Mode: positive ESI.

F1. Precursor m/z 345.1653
313.1405	100 C17H22NaO4+
314.1432	18
314.1729	5
315.1457	2
331.1514	2
345.1666	50 C18H26NaO5+ precursor
Identity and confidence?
Tentative composition C18H26NaO5+. Retention time: 10.3 min.

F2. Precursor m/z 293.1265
167.1431	4
206.0956	4
218.0836	6
219.0898	5 C15H11N2+
232.0994	9
233.1064	100 C16H13N2+
234.0786	9
234.1094	18
249.1016	15 C16H13N2O+
250.1043	3
261.1016	27 C17H13N2O+
262.1028	6
293.1277	82 C18H17N2O2+ precursor
Identity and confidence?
Ion C18H17N2O2+, likely [M+H]+ of C18H16N2O2; structure open. Retention time: 10.4 min.
Ranked candidates for C18H16N2O2 [M+H]+: COC(=O)c1[nH]c2cc3c([nH]c4ccccc43)c(C)c2c1C (37%); methyl 2-[3-(1-pyridin-3-ylethenyl)-1H-indol-2-yl]acetate, C=C(c1cccnc1)c1c(CC(=O)OC)[nH]c2ccccc12 (11%); other (52%)

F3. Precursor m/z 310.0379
118.0644	24 C8H8N+
136.0747	79 C8H10NO+
172.0387	6 C10H6NO2+
174.9703	100 C7H5Cl2O+
175.9741	7
176.9673	47
268.0296	5
Identity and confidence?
Ion C15H14Cl2NO2+, likely [M+H]+ of C15H13Cl2NO2; structure open. Retention time: 10.6 min.

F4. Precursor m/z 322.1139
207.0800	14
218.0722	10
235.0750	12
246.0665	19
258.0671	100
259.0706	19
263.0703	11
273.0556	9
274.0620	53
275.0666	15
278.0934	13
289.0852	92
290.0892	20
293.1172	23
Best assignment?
Ion C20H17O4+, likely [M+H]+ of C20H16O4; structure open. What was isolated is the M+1 isotope of that ion. Retention time: 10.8 min.

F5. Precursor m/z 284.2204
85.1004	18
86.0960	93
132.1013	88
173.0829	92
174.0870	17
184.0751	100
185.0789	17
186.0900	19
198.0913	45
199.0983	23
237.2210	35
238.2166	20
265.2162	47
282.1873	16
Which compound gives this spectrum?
By mass alone: 132.1013 C6H14NO2+, 86.0960 C5H12N+, 85.1004 C6H13+. Retention time: 10.9 min.

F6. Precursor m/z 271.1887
83.0844	8 C6H11+
97.1001	4 C7H13+
123.0436	4
159.0667	8
167.1420	100 C11H19O+
168.1454	12
172.0748	4
173.0828	9
184.0757	3
239.1645	5
271.1895	6 C15H27O4+ precursor
What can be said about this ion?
Tentative composition C15H27O4+. Retention time: 11.0 min.

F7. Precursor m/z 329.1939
83.0845	11 C6H11+
85.0273	2
95.0845	2
97.1002	5 C7H13+
135.0430	3
167.1421	100 C11H19O+
168.1456	11
186.0908	2
219.1374	5 C14H19O2+
265.1429	4
Annotation?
Tentative composition C17H29O6+. Retention time: 11.2 min.

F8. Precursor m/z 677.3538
181.0500	5
194.0570	4
206.0569	12 C12H9NNaO+
207.0648	18 C11H11O4+
220.0730	4 C13H11NNaO+
221.0802	8 C12H13O4+
234.0891	10 C16H12NO+
239.0553	22
262.1192	6 C16H17NNaO+
291.1584	6 C17H23O4+
350.1724	100 C22H24NO3+
351.1758	21
393.1886	8
677.3586	4 C40H50N2NaO6+ precursor
Identity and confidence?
Ion C40H50N2NaO6+, likely [2M+Na]+ of C20H25NO3; structure open. Likely class: Quinolines and derivatives. Another ion of the same compound would help confirm this. Retention time: 11.8 min.

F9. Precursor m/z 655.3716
286.1794	99 C18H24NO2+
287.1827	18
328.1901	100 C20H26NO3+
329.1932	20
330.1964	2
What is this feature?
Tentative composition C40H51N2O6+. Another ion of the same compound would help confirm this. Retention time: 11.8 min.

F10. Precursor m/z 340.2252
127.1108	5 C8H15O+
167.1418	4 C11H19O+
172.0756	4 C11H10NO+
197.0431	4
200.0695	29 C12H10NO2+
201.0722	5
229.1075	12 C14H15NO2+•
230.1155	5 C14H16NO2+
240.1009	5 C15H14NO2+
242.1174	7
323.1466	4
340.2260	100 C22H30NO2+ precursor
What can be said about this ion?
Ion C22H30NO2+, likely [M+H]+ of C22H29NO2; structure open. Retention time: 11.8 min.

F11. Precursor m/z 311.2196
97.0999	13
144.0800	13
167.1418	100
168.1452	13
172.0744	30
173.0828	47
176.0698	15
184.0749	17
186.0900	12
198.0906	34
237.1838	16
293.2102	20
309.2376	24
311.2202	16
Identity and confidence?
The ion is C18H31O4+. A better scan would help confirm this. Retention time: 11.8 min.

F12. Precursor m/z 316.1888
83.0842	4
146.0595	34 C9H8NO+
158.0596	3
172.0749	6 C11H10NO+
173.0826	7
175.0622	19 C10H9NO2+•
176.0691	5 C10H10NO2+
184.0742	3
192.0647	100 C10H10NO3+
193.0683	10
198.0890	3
314.1751	4
314.2107	39
316.1903	5 C19H26NO3+ precursor
Annotation?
Tentative composition C19H26NO3+. Retention time: 11.9 min.
Ranked candidates for C19H25NO3 [M+H]+: N-de(phenylethyl)isohericerin, COc1cc2c(c(O)c1CC=C(C)CCC=C(C)C)CNC2=O (29%); COc1cc2c(c(O)c1CC=C(C)CCC=C(C)C)C(=O)NC2 (7%); other (64%)

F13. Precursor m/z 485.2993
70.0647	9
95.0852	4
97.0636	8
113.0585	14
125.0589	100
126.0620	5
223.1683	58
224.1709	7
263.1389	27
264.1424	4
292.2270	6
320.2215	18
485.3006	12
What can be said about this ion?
By mass alone: 125.0589 C7H9O2+, 70.0647 C4H8N+. Retention time: 12.2 min.

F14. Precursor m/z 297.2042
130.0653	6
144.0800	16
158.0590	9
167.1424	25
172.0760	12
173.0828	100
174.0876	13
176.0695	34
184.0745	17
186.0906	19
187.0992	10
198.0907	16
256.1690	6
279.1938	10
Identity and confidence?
Losses from the precursor: H2O to 279.1938. By mass alone: 167.1424 C11H19O+, 144.0800 C10H10N+. Retention time: 12.3 min.

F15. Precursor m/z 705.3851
195.0640	3
220.0724	11 C13H11NNaO+
221.0796	11 C12H13O4+
234.0881	3
235.0953	3
248.1036	7 C15H15NNaO+
253.0698	15 C12H13O6+
276.1353	3
305.1740	13 C18H25O4+
306.1778	3
364.1873	100
365.1907	23
382.1981	4
705.3871	4 C42H54N2NaO6+ precursor
What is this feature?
Ion C42H54N2NaO6+, likely [2M+Na]+ of C21H27NO3; structure open. Another ion of the same compound would help confirm this. Retention time: 12.5 min.

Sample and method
Organism or sample type: Burkholderia
Mass spectrometer: impact
Time: 48 h
Medium: LB
Extract: ethyl acetate
Strain: Burkholderia thailandensis E264
Study: Burkholderia trimethoprim LB
Keywords: Burkholderia, Trimethoprim
